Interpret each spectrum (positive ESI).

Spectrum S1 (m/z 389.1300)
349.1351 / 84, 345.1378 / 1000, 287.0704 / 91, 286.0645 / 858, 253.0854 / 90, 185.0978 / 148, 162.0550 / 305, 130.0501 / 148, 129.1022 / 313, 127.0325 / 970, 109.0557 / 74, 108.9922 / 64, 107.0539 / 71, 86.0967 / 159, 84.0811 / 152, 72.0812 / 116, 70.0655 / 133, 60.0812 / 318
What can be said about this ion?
Tentative composition C17H22N2NaO7+. Another ion of the same compound would help confirm this. Retention time: 0.5 min.

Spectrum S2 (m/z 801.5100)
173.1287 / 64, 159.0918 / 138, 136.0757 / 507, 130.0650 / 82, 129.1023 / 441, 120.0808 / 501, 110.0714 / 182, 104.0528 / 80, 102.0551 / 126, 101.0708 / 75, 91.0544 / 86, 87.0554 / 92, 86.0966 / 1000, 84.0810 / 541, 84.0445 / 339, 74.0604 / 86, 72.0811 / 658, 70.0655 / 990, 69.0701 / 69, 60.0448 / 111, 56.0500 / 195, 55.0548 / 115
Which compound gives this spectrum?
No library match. No formula scored well. Fragments with one fitting formula: 173.1287 C8H17N2O2+, 159.0918 C10H11N2+, 136.0757 C8H10NO+, 130.0650 C9H8N+, 129.1023 C6H13N2O+, 120.0808 C8H10N+, 110.0714 C5H8N3+, 102.0551 C4H8NO2+, 101.0708 C4H9N2O+, 91.0544 C7H7+, 87.0554 C3H7N2O+, 86.0966 C5H12N+, 84.0810 C5H10N+, 84.0445 C4H6NO+, 74.0604 C3H8NO+, 72.0811 C4H10N+, 70.0655 C4H8N+, 69.0701 C5H9+, 60.0448 C2H6NO+, 56.0500 C3H6N+, 55.0548 C4H7+. Possible markers: 136.0757 (tyrosine immonium), 120.0808 (phenylalanine immonium), 110.0714 (histidine immonium). Retention time: 4.7 min.

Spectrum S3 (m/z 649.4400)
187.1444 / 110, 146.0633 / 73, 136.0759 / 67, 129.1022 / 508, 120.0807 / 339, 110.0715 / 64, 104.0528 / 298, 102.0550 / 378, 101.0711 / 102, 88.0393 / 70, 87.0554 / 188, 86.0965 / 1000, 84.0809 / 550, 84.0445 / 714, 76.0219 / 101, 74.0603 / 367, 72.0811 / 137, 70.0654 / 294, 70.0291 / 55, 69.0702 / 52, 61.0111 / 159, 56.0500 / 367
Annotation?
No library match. No formula scored well. Fragments with one fitting formula: 136.0759 C8H10NO+, 129.1022 C6H13N2O+, 120.0807 C8H10N+, 110.0715 C5H8N3+, 102.0550 C4H8NO2+, 101.0711 C4H9N2O+, 88.0393 C3H6NO2+, 87.0554 C3H7N2O+, 86.0965 C5H12N+, 84.0809 C5H10N+, 84.0445 C4H6NO+, 74.0603 C3H8NO+, 72.0811 C4H10N+, 70.0654 C4H8N+, 70.0291 C3H4NO+, 69.0702 C5H9+, 56.0500 C3H6N+. Possible markers: 120.0807 (phenylalanine immonium), 86.0965 (leucine or isoleucine immonium), 84.0809 (lysine or pipecolate immonium). Retention time: 4.1 min.

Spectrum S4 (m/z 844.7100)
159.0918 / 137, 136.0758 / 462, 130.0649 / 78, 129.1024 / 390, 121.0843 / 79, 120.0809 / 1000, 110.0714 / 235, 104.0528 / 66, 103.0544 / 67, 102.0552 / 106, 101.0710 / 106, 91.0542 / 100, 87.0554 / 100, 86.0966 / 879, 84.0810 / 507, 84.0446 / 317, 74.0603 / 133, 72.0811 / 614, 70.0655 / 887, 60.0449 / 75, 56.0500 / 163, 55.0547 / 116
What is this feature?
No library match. No formula scored well. Fragments with one fitting formula: 159.0918 C10H11N2+, 136.0758 C8H10NO+, 130.0649 C9H8N+, 129.1024 C6H13N2O+, 120.0809 C8H10N+, 110.0714 C5H8N3+, 103.0544 C8H7+, 102.0552 C4H8NO2+, 101.0710 C4H9N2O+, 91.0542 C7H7+, 87.0554 C3H7N2O+, 86.0966 C5H12N+, 84.0810 C5H10N+, 84.0446 C4H6NO+, 74.0603 C3H8NO+, 72.0811 C4H10N+, 70.0655 C4H8N+, 60.0449 C2H6NO+, 56.0500 C3H6N+, 55.0547 C4H7+. Possible markers: 136.0758 (tyrosine immonium), 120.0809 (phenylalanine immonium), 110.0714 (histidine immonium). Retention time: 5.0 min.

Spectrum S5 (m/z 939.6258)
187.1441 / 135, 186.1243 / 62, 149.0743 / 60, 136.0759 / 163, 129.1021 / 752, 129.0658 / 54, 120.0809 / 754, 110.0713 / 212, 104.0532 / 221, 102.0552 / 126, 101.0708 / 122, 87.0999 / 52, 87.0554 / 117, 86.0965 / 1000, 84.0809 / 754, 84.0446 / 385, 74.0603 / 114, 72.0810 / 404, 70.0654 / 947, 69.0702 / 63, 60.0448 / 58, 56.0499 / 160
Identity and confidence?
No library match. No formula scored well. Fragments with one fitting formula: 136.0759 C8H10NO+, 129.1021 C6H13N2O+, 129.0658 C5H9N2O2+, 120.0809 C8H10N+, 110.0713 C5H8N3+, 102.0552 C4H8NO2+, 101.0708 C4H9N2O+, 87.0554 C3H7N2O+, 86.0965 C5H12N+, 84.0809 C5H10N+, 84.0446 C4H6NO+, 74.0603 C3H8NO+, 72.0810 C4H10N+, 70.0654 C4H8N+, 69.0702 C5H9+, 60.0448 C2H6NO+, 56.0499 C3H6N+. Possible markers: 136.0759 (tyrosine immonium), 120.0809 (phenylalanine immonium), 110.0713 (histidine immonium). Retention time: 4.3 min.

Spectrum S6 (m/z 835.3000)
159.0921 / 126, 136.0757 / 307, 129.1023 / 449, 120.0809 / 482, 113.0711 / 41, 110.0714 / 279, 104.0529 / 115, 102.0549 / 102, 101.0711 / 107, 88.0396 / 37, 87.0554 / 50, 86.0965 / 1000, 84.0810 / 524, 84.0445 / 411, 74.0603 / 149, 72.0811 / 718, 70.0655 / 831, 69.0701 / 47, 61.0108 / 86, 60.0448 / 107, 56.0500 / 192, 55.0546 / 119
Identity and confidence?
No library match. No formula scored well. Fragments with one fitting formula: 159.0921 C10H11N2+, 136.0757 C8H10NO+, 129.1023 C6H13N2O+, 120.0809 C8H10N+, 110.0714 C5H8N3+, 102.0549 C4H8NO2+, 101.0711 C4H9N2O+, 87.0554 C3H7N2O+, 86.0965 C5H12N+, 84.0810 C5H10N+, 84.0445 C4H6NO+, 74.0603 C3H8NO+, 72.0811 C4H10N+, 70.0655 C4H8N+, 60.0448 C2H6NO+, 56.0500 C3H6N+, 55.0546 C4H7+. Possible markers: 136.0757 (tyrosine immonium), 120.0809 (phenylalanine immonium), 110.0714 (histidine immonium). Retention time: 5.0 min.

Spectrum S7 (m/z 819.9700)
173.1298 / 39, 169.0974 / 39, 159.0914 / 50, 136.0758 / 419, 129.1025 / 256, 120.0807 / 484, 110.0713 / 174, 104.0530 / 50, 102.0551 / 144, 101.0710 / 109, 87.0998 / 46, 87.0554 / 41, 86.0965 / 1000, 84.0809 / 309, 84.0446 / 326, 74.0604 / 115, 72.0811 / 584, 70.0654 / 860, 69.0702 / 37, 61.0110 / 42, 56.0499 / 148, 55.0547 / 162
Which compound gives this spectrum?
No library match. No formula scored well. Fragments with one fitting formula: 136.0758 C8H10NO+, 129.1025 C6H13N2O+, 120.0807 C8H10N+, 110.0713 C5H8N3+, 102.0551 C4H8NO2+, 101.0710 C4H9N2O+, 86.0965 C5H12N+, 84.0809 C5H10N+, 84.0446 C4H6NO+, 74.0604 C3H8NO+, 72.0811 C4H10N+, 70.0654 C4H8N+, 56.0499 C3H6N+, 55.0547 C4H7+. Possible markers: 136.0758 (tyrosine immonium), 120.0807 (phenylalanine immonium), 110.0713 (histidine immonium). Retention time: 5.5 min.

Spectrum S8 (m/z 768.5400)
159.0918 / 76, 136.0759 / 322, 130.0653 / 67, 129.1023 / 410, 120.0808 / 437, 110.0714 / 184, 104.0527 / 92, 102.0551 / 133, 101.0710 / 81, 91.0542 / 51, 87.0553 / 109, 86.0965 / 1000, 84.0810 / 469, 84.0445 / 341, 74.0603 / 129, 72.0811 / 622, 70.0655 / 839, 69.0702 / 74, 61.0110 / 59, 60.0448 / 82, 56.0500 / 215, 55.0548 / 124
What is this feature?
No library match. No formula scored well. Fragments with one fitting formula: 159.0918 C10H11N2+, 136.0759 C8H10NO+, 130.0653 C9H8N+, 129.1023 C6H13N2O+, 120.0808 C8H10N+, 110.0714 C5H8N3+, 102.0551 C4H8NO2+, 101.0710 C4H9N2O+, 91.0542 C7H7+, 87.0553 C3H7N2O+, 86.0965 C5H12N+, 84.0810 C5H10N+, 84.0445 C4H6NO+, 74.0603 C3H8NO+, 72.0811 C4H10N+, 70.0655 C4H8N+, 69.0702 C5H9+, 60.0448 C2H6NO+, 56.0500 C3H6N+, 55.0548 C4H7+. Possible markers: 136.0759 (tyrosine immonium), 120.0808 (phenylalanine immonium), 110.0714 (histidine immonium). Retention time: 4.6 min.

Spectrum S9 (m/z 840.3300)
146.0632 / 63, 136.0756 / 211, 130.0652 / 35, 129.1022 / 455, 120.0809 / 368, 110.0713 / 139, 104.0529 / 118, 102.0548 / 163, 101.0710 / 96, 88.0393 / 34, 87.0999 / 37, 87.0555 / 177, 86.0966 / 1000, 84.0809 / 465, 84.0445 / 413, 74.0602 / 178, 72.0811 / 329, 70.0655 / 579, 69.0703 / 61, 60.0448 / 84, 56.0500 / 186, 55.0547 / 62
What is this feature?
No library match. No formula scored well. Fragments with one fitting formula: 136.0756 C8H10NO+, 129.1022 C6H13N2O+, 120.0809 C8H10N+, 110.0713 C5H8N3+, 102.0548 C4H8NO2+, 101.0710 C4H9N2O+, 87.0555 C3H7N2O+, 86.0966 C5H12N+, 84.0809 C5H10N+, 84.0445 C4H6NO+, 74.0602 C3H8NO+, 72.0811 C4H10N+, 70.0655 C4H8N+, 69.0703 C5H9+, 60.0448 C2H6NO+, 56.0500 C3H6N+, 55.0547 C4H7+. Possible markers: 136.0756 (tyrosine immonium), 120.0809 (phenylalanine immonium), 86.0966 (leucine or isoleucine immonium). Retention time: 5.6 min.

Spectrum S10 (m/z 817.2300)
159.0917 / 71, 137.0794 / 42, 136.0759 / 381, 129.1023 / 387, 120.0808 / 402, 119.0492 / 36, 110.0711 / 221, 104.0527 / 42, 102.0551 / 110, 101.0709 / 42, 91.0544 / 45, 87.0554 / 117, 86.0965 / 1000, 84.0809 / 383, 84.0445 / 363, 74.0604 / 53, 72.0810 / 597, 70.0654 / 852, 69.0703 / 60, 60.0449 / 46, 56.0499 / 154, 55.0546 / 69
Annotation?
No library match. No formula scored well. Fragments with one fitting formula: 159.0917 C10H11N2+, 136.0759 C8H10NO+, 129.1023 C6H13N2O+, 120.0808 C8H10N+, 110.0711 C5H8N3+, 102.0551 C4H8NO2+, 87.0554 C3H7N2O+, 86.0965 C5H12N+, 84.0809 C5H10N+, 84.0445 C4H6NO+, 74.0604 C3H8NO+, 72.0810 C4H10N+, 70.0654 C4H8N+, 69.0703 C5H9+, 56.0499 C3H6N+, 55.0546 C4H7+. Possible markers: 136.0759 (tyrosine immonium), 120.0808 (phenylalanine immonium), 110.0711 (histidine immonium). Retention time: 5.5 min.

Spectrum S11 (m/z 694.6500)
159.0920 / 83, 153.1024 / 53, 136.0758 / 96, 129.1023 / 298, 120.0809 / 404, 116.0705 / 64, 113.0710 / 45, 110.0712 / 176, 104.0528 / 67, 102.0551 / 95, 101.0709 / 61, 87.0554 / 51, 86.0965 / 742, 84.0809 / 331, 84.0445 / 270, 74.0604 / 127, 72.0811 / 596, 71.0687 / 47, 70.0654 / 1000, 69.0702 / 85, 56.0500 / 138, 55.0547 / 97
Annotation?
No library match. Tentative formulas, best first: C47H84NO2+ (75% of fragment height). If C47H84NO2+: fragments: 69.0702 C5H9+, 55.0547 C4H7+. Retention time: 4.9 min.

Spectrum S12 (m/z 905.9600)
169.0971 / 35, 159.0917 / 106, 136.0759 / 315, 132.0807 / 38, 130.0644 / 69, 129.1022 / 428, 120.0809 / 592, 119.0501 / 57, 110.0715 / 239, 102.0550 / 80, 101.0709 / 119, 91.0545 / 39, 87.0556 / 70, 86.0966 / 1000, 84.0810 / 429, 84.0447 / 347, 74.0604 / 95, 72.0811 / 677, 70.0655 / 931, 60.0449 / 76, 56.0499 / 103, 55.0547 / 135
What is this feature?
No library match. No formula scored well. Fragments with one fitting formula: 159.0917 C10H11N2+, 136.0759 C8H10NO+, 130.0644 C9H8N+, 129.1022 C6H13N2O+, 120.0809 C8H10N+, 110.0715 C5H8N3+, 102.0550 C4H8NO2+, 101.0709 C4H9N2O+, 87.0556 C3H7N2O+, 86.0966 C5H12N+, 84.0810 C5H10N+, 84.0447 C4H6NO+, 74.0604 C3H8NO+, 72.0811 C4H10N+, 70.0655 C4H8N+, 60.0449 C2H6NO+, 56.0499 C3H6N+, 55.0547 C4H7+. Possible markers: 136.0759 (tyrosine immonium), 120.0809 (phenylalanine immonium), 110.0715 (histidine immonium). Retention time: 5.0 min.

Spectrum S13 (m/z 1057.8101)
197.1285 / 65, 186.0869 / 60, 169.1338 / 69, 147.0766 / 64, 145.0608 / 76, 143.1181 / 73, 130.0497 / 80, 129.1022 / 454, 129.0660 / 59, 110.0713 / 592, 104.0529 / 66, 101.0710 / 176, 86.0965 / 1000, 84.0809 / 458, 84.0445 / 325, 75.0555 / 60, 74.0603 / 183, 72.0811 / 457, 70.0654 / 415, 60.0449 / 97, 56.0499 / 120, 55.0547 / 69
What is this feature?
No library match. No formula scored well. Fragments with one fitting formula: 169.1338 C9H17N2O+, 147.0766 C5H11N2O3+, 145.0608 C5H9N2O3+, 143.1181 C7H15N2O+, 130.0497 C5H8NO3+, 129.1022 C6H13N2O+, 129.0660 C5H9N2O2+, 110.0713 C5H8N3+, 101.0710 C4H9N2O+, 86.0965 C5H12N+, 84.0809 C5H10N+, 84.0445 C4H6NO+, 75.0555 C2H7N2O+, 74.0603 C3H8NO+, 72.0811 C4H10N+, 70.0654 C4H8N+, 60.0449 C2H6NO+, 56.0499 C3H6N+, 55.0547 C4H7+. Possible markers: 110.0713 (histidine immonium), 86.0965 (leucine or isoleucine immonium), 84.0809 (lysine or pipecolate immonium). Retention time: 3.6 min.

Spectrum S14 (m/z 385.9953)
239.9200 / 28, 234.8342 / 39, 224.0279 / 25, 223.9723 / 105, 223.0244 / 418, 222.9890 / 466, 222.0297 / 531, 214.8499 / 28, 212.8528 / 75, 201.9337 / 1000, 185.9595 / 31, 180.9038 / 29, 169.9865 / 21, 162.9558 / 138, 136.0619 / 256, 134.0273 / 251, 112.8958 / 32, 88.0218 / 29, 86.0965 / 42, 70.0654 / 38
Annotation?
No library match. Tentative formulas, best first: C11H9N5O7PS+ (75% of fragment height). Fragments with one fitting formula: 136.0619 C5H6N5+. Possible markers: 136.0619 (protonated adenine). Retention time: 0.3 min.

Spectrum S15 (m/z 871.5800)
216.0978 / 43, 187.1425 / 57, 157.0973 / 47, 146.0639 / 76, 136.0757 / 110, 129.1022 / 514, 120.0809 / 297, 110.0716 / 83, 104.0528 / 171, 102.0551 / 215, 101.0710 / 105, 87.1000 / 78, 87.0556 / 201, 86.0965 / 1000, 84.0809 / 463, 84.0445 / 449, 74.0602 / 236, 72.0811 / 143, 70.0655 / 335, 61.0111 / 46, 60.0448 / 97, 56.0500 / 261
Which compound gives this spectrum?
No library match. No formula scored well. Fragments with one fitting formula: 136.0757 C8H10NO+, 129.1022 C6H13N2O+, 120.0809 C8H10N+, 102.0551 C4H8NO2+, 101.0710 C4H9N2O+, 87.0556 C3H7N2O+, 86.0965 C5H12N+, 84.0809 C5H10N+, 84.0445 C4H6NO+, 74.0602 C3H8NO+, 72.0811 C4H10N+, 70.0655 C4H8N+, 60.0448 C2H6NO+, 56.0500 C3H6N+. Possible markers: 120.0809 (phenylalanine immonium), 86.0965 (leucine or isoleucine immonium), 84.0809 (lysine or pipecolate immonium). Retention time: 4.2 min.

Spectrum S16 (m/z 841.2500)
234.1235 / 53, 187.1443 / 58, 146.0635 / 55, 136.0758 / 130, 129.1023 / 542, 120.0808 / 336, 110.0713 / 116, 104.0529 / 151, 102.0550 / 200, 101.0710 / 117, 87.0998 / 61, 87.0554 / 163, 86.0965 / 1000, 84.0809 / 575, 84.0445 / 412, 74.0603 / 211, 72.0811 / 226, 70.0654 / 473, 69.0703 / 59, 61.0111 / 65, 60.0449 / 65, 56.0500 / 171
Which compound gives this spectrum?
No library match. No formula scored well. Fragments with one fitting formula: 136.0758 C8H10NO+, 129.1023 C6H13N2O+, 120.0808 C8H10N+, 110.0713 C5H8N3+, 102.0550 C4H8NO2+, 101.0710 C4H9N2O+, 87.0554 C3H7N2O+, 86.0965 C5H12N+, 84.0809 C5H10N+, 84.0445 C4H6NO+, 74.0603 C3H8NO+, 72.0811 C4H10N+, 70.0654 C4H8N+, 69.0703 C5H9+, 60.0449 C2H6NO+, 56.0500 C3H6N+. Possible markers: 120.0808 (phenylalanine immonium), 86.0965 (leucine or isoleucine immonium), 84.0809 (lysine or pipecolate immonium). Retention time: 5.0 min.

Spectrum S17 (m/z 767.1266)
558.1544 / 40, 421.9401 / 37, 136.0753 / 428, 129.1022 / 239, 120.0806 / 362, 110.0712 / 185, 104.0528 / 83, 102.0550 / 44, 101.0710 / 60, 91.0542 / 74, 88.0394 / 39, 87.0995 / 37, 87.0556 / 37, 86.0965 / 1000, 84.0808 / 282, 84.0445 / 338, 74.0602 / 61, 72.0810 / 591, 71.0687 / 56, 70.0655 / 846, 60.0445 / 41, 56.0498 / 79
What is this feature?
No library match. No formula scored well. Fragments with one fitting formula: 129.1022 C6H13N2O+, 120.0806 C8H10N+, 110.0712 C5H8N3+, 101.0710 C4H9N2O+, 91.0542 C7H7+, 86.0965 C5H12N+, 84.0808 C5H10N+, 84.0445 C4H6NO+, 74.0602 C3H8NO+, 72.0810 C4H10N+, 70.0655 C4H8N+, 56.0498 C3H6N+. Possible markers: 120.0806 (phenylalanine immonium), 110.0712 (histidine immonium), 86.0965 (leucine or isoleucine immonium). Retention time: 5.7 min.

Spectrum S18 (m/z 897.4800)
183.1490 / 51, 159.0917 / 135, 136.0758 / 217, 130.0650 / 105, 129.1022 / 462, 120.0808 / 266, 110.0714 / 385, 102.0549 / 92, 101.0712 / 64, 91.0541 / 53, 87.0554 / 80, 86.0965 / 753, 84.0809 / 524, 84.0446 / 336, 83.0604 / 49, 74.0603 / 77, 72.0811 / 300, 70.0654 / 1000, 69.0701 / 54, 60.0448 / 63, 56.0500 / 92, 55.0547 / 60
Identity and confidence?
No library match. No formula scored well. Fragments with one fitting formula: 159.0917 C10H11N2+, 136.0758 C8H10NO+, 130.0650 C9H8N+, 129.1022 C6H13N2O+, 120.0808 C8H10N+, 110.0714 C5H8N3+, 102.0549 C4H8NO2+, 101.0712 C4H9N2O+, 91.0541 C7H7+, 87.0554 C3H7N2O+, 86.0965 C5H12N+, 84.0809 C5H10N+, 84.0446 C4H6NO+, 74.0603 C3H8NO+, 72.0811 C4H10N+, 70.0654 C4H8N+, 69.0701 C5H9+, 60.0448 C2H6NO+, 56.0500 C3H6N+, 55.0547 C4H7+. Possible markers: 136.0758 (tyrosine immonium), 120.0808 (phenylalanine immonium), 110.0714 (histidine immonium). Retention time: 4.5 min.

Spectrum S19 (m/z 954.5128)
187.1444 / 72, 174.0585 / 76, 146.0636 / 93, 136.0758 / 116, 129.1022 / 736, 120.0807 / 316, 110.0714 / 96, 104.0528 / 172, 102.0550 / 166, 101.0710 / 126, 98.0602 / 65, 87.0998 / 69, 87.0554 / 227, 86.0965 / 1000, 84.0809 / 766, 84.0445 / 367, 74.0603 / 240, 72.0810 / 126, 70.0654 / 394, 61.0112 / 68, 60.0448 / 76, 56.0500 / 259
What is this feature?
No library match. No formula scored well. Fragments with one fitting formula: 136.0758 C8H10NO+, 129.1022 C6H13N2O+, 120.0807 C8H10N+, 110.0714 C5H8N3+, 102.0550 C4H8NO2+, 101.0710 C4H9N2O+, 98.0602 C5H8NO+, 87.0554 C3H7N2O+, 86.0965 C5H12N+, 84.0809 C5H10N+, 84.0445 C4H6NO+, 74.0603 C3H8NO+, 72.0810 C4H10N+, 70.0654 C4H8N+, 60.0448 C2H6NO+, 56.0500 C3H6N+. Possible markers: 120.0807 (phenylalanine immonium), 86.0965 (leucine or isoleucine immonium), 84.0809 (lysine or pipecolate immonium). Retention time: 4.0 min.

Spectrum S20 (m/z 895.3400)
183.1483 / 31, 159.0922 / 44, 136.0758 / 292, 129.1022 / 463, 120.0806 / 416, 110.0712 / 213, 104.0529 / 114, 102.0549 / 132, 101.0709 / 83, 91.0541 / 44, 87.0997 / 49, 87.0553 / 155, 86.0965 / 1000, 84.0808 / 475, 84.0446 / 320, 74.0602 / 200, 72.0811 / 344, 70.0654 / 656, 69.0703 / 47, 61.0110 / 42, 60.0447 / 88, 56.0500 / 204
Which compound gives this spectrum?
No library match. No formula scored well. Fragments with one fitting formula: 136.0758 C8H10NO+, 129.1022 C6H13N2O+, 120.0806 C8H10N+, 110.0712 C5H8N3+, 102.0549 C4H8NO2+, 101.0709 C4H9N2O+, 87.0553 C3H7N2O+, 86.0965 C5H12N+, 84.0808 C5H10N+, 84.0446 C4H6NO+, 74.0602 C3H8NO+, 72.0811 C4H10N+, 70.0654 C4H8N+, 60.0447 C2H6NO+, 56.0500 C3H6N+. Possible markers: 136.0758 (tyrosine immonium), 120.0806 (phenylalanine immonium), 110.0712 (histidine immonium). Retention time: 5.5 min.

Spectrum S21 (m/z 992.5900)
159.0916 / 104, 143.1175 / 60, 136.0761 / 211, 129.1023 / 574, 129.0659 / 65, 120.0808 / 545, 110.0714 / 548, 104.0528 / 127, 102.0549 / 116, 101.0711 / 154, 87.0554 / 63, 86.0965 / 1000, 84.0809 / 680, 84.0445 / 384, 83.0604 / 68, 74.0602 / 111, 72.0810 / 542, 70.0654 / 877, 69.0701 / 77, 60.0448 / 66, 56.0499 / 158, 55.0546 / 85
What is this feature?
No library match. No formula scored well. Fragments with one fitting formula: 159.0916 C10H11N2+, 136.0761 C8H10NO+, 129.1023 C6H13N2O+, 129.0659 C5H9N2O2+, 120.0808 C8H10N+, 110.0714 C5H8N3+, 102.0549 C4H8NO2+, 101.0711 C4H9N2O+, 87.0554 C3H7N2O+, 86.0965 C5H12N+, 84.0809 C5H10N+, 84.0445 C4H6NO+, 83.0604 C4H7N2+, 74.0602 C3H8NO+, 72.0810 C4H10N+, 70.0654 C4H8N+, 69.0701 C5H9+, 60.0448 C2H6NO+, 56.0499 C3H6N+, 55.0546 C4H7+. Possible markers: 136.0761 (tyrosine immonium), 120.0808 (phenylalanine immonium), 110.0714 (histidine immonium). Retention time: 4.6 min.

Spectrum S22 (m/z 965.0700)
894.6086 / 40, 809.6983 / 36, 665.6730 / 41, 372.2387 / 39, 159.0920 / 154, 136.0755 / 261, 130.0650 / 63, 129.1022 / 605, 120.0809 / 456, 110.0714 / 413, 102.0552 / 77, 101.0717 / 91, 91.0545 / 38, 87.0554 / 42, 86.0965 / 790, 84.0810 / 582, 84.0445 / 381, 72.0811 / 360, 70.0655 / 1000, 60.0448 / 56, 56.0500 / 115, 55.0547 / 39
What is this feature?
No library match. No formula scored well. Fragments with one fitting formula: 159.0920 C10H11N2+, 136.0755 C8H10NO+, 130.0650 C9H8N+, 129.1022 C6H13N2O+, 120.0809 C8H10N+, 110.0714 C5H8N3+, 102.0552 C4H8NO2+, 86.0965 C5H12N+, 84.0810 C5H10N+, 84.0445 C4H6NO+, 72.0811 C4H10N+, 70.0655 C4H8N+, 60.0448 C2H6NO+, 56.0500 C3H6N+. Possible markers: 159.0920 (tryptophan immonium), 136.0755 (tyrosine immonium), 120.0809 (phenylalanine immonium). Retention time: 4.4 min.

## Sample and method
Species: Mus musculus
Mass spectrometer: Q Exactive
This injection: method: reverse phase C18, positive ESI, Q Exactive; material: liver; extract: methanol-water (1:1)
Data set: ABX 3D Mouse Plates 1-16
Accession: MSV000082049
